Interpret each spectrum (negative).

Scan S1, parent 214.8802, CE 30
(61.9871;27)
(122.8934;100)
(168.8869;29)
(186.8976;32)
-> Reads as inorganic or metal-containing ion. RT = 488 s

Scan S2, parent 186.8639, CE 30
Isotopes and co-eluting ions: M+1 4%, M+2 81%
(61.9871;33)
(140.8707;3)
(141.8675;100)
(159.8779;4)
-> Reads as inorganic or metal-containing ion. RT = 488 s

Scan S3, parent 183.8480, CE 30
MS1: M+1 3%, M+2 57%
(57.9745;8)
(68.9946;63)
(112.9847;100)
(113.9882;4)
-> Reads as inorganic or metal-containing ion. RT = 488 s

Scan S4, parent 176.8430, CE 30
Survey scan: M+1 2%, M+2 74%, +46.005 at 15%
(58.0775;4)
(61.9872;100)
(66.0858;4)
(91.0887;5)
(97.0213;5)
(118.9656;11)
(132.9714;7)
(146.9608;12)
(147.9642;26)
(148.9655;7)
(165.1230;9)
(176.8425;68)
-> Reads as inorganic or metal-containing ion. RT = 488 s

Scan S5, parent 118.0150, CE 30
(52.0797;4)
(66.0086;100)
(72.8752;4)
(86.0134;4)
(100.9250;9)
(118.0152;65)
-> Ion formula C3H4NO4-; adduct and structure open. A better scan would help confirm this. The spectrum may be mixed. RT = 488 s

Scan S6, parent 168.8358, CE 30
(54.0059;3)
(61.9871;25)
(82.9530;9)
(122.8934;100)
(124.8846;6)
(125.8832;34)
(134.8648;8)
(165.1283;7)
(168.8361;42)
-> Reads as inorganic or metal-containing ion. The spectrum may be mixed. RT = 488 s

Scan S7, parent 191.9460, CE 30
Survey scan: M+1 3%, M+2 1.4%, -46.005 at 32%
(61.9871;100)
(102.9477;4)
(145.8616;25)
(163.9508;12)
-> Reads as inorganic or metal-containing ion. RT = 489 s

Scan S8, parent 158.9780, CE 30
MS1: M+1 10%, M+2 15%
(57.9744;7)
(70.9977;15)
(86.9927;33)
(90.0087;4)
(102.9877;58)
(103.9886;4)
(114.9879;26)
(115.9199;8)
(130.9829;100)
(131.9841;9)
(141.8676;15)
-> Neutral losses: CO to 130.9829, CO2 to 114.9879. RT = 489 s

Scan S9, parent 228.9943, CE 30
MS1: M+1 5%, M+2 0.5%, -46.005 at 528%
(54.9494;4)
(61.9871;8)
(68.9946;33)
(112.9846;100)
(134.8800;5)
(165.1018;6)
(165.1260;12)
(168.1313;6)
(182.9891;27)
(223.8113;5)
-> Ion formula C4H3F6O4-; adduct and structure open. A better scan would help confirm this. RT = 489 s

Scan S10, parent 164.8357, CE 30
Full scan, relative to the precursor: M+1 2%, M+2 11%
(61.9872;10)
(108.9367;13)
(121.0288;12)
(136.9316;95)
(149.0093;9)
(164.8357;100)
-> Reads as inorganic or metal-containing ion. RT = 489 s

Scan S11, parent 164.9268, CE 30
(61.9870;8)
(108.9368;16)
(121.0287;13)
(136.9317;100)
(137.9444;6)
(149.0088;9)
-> Reads as inorganic or metal-containing ion. The spectrum may be mixed. RT = 489 s

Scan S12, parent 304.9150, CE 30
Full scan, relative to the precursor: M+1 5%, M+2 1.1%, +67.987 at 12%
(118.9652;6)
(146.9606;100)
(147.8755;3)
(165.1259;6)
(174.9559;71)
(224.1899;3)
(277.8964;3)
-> Reads as inorganic or metal-containing ion. RT = 490 s

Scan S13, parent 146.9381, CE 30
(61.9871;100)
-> Reads as inorganic or metal-containing ion. A better scan would help confirm this. The spectrum may be mixed. RT = 490 s

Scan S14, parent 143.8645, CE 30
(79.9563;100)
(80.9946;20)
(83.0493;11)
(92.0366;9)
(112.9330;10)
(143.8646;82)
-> Reads as inorganic or metal-containing ion. A better scan would help confirm this. The spectrum may be mixed. RT = 490 s

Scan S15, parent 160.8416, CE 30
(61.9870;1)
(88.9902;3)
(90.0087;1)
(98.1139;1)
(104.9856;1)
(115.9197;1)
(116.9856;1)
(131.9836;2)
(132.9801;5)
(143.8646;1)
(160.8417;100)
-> Reads as inorganic or metal-containing ion. RT = 490 s

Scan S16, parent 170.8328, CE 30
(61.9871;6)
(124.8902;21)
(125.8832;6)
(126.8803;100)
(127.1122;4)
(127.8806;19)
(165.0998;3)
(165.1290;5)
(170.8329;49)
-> Reads as inorganic or metal-containing ion. The spectrum may be mixed. RT = 491 s

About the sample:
Sample origin: Homo sapiens
Mass spectrometer: Thermo Q Exactive Orbitrap
Sample metadata: time: 24 h; method: negative mode, reversed phase; material: cultured cells; strain: 5637 bladder cancer cell line; sample source: T24 cells; chromatography: Reversed phase; Acquity UPLC HSS T3 (150 x 2.1mm,1.8um)
Dataset: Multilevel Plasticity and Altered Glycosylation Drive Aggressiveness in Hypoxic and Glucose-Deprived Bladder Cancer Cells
